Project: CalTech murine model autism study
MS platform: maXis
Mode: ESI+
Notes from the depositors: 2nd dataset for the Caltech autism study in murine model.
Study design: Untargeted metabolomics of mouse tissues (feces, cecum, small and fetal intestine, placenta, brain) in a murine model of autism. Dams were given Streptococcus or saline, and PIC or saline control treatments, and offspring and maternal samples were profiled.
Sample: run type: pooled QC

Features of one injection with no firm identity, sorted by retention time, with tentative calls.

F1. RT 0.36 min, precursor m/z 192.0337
88.0421	107
100.0228	61
108.1045	57
132.9574	80
141.0180	59	C6H5O4+
144.9432	47
144.9675	43
146.0269	791	C5H8NO2S+
147.0321	83
173.9608	51
175.0067	67	C6H7O4S+
177.0445	173
183.0182	54
192.0333	999	C6H10NO4S+ (precursor)
Ion C6H10NO4S+, likely [M+H]+ of C6H9NO4S; structure open. This scan alone may not settle the call. Confidence 0.75.

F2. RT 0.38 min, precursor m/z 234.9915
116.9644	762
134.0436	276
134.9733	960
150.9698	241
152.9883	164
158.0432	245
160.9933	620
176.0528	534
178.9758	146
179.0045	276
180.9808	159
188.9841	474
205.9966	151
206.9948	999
Unassigned.

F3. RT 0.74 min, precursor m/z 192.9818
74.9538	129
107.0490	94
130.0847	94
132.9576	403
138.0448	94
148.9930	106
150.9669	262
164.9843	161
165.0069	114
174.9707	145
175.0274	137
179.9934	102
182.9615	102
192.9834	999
Losses from the precursor: H2O to 174.9707, CO2 to 148.9930.

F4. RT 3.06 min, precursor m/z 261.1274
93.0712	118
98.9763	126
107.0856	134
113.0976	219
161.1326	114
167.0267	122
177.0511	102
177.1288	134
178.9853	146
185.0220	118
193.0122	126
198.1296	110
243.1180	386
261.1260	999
Ion formula probably C11H21N2O3S+. This scan alone may not settle the call.

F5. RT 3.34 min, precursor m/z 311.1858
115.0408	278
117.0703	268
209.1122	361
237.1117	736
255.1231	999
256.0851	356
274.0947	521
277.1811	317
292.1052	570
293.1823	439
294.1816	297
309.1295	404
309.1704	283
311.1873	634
Losses from the precursor: C4H8 to 255.1231.

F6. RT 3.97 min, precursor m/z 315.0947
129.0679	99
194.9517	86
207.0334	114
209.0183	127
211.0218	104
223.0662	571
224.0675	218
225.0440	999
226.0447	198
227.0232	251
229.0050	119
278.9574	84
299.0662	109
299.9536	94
Likely siloxane background ion. This scan alone may not settle the call. Confidence 0.93.

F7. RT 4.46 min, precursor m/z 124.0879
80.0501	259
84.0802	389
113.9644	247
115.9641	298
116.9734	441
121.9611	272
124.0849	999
Ion formula probably C6H10N3+. This scan alone may not settle the call.

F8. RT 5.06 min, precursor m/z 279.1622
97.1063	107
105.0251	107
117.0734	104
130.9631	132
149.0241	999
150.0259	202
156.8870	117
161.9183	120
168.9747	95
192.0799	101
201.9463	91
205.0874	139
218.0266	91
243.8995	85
Candidate ion formulas, none certain: C13H27O4S+ (score 0.11, explains 33%).

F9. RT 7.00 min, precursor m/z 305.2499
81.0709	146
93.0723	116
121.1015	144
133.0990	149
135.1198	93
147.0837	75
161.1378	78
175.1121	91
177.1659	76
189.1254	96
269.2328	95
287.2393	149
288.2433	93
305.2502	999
Losses from the precursor: H2O to 287.2393.

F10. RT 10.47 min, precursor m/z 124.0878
83.0608	70	C4H7N2+
97.0745	31	C5H9N2+
102.9504	33
124.0879	999	C6H10N3+ (precursor)
Ion formula probably C6H10N3+. Confidence 0.54.

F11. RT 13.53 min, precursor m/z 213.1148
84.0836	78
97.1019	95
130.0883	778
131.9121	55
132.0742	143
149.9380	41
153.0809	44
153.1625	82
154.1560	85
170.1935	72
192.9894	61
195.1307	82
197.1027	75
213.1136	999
Ion formula probably C12H13N4+. This scan alone may not settle the call.

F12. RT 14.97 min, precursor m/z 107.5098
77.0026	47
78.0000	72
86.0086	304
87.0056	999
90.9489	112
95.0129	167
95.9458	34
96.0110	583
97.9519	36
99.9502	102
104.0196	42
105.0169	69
Unknown.

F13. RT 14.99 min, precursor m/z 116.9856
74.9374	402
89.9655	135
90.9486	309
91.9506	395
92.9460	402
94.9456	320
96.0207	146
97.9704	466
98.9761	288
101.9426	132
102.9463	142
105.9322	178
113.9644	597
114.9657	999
Losses from the precursor: C3H6 to 74.9374.

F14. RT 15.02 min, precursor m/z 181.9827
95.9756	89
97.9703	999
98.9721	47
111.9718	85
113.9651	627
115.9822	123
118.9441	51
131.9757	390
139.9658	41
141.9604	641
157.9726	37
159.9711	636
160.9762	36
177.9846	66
Likely inorganic or metal-containing ion. Confidence 0.80.
